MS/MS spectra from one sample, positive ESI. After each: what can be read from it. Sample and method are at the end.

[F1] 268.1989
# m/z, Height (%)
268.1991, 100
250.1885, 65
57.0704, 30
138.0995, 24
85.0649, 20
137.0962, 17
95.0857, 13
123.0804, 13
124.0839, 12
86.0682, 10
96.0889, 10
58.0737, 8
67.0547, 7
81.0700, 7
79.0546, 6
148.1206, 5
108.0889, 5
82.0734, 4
Composition C16H27O3+; not identified further. The selected precursor is its M+1 isotope peak. tR 4.8 min.

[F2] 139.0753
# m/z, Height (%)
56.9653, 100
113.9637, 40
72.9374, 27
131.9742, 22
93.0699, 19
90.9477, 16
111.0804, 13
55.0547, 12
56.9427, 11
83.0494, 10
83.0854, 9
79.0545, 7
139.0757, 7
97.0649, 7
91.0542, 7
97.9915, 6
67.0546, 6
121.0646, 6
Tentative composition C8H11O2+. Some main peaks are unassigned, so the spectrum may be mixed. tR 5.6 min.

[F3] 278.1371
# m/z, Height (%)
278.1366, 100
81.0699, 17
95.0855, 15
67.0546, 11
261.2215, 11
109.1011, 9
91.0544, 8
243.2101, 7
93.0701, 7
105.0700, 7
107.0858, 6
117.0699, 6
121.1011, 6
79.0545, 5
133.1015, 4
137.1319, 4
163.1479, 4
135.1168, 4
Tentative composition C18H17N2O+. The selected precursor is its M+1 isotope peak. tR 5.9 min.

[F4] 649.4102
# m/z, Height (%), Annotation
177.0544, 100, C10H9O3+
195.0655, 24, C10H11O4+
145.0284, 20, C9H5O2+
189.1642, 16, C14H21+
203.1803, 16, C15H23+
201.1634, 15, C15H21+
437.3430, 11, 
147.1165, 11, C11H15+
149.1328, 11, C11H17+
135.1163, 11, C10H15+
177.1634, 9, C13H21+
119.0855, 9, C9H11+
107.0857, 7, C8H11+
284.9664, 7, 
95.0861, 7, C7H11+
90.9033, 6, 
Tentatively COc1cc(C=CC(=O)OC2C(O)CC3(C)C(CCC4(C)C3CC=C3C5C(C)C(C)CCC5(C(=O)O)CCC34C)C2(C)C)ccc1O or a related isomer (C40H56O7, [M+H]+). Likely class: Prenol lipids. tR 7.4 min.
Chance of each structure for C40H56O7 [M+H]+: COc1cc(C=CC(=O)OC2C(O)CC3(C)C(CCC4(C)C3CC=C3C5C(C)C(C)CCC5(C(=O)O)CCC34C)C2(C)C)ccc1O, p=5% | COc1cc(C=CC(=O)OCC23CCC4(C(=O)O)CCC(C)C(C)C4C2=CCC2C4(C)CCC(O)C(C)(C)C4CCC23C)ccc1O, p=5% | Eucalyptolic acid, COc1cc(C=CC(=O)OC2C(O)CC3(C)C(CCC4(C)C3CC=C3C5CC(C)(C)CCC5(C(=O)O)CCC34C)C2(C)C)ccc1O, p=4% | COc1cc(C=CC(=O)OCC23CCC4(C(=O)O)CCC(C)(C)CC4C2=CCC2C4(C)CCC(O)C(C)(C)C4CCC23C)ccc1O, p=4% | other, p=82%

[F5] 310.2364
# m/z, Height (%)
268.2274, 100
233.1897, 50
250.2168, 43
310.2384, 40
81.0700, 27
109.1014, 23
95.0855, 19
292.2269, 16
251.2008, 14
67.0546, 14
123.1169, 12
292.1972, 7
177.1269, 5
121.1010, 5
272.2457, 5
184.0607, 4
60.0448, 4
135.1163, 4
Mass differences fit H2O to 292.2269. Low-mass fragments fit 123.1169 C9H15+, 109.1014 C8H13+, 95.0855 C7H11+, 81.0700 C6H9+, 67.0546 C5H7+. tR 4.5 min.

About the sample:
Source given for the study: environmental samples
Instrument: Q Exactive
Study design: Environmental samples from many habitats (soil, sediment, water, plants, animals) contributed to the Earth Microbiome Project were profiled by untargeted LC-MS/MS. The design is a cross-habitat survey without a single intervention; blanks and QC mixes are included.
Sample: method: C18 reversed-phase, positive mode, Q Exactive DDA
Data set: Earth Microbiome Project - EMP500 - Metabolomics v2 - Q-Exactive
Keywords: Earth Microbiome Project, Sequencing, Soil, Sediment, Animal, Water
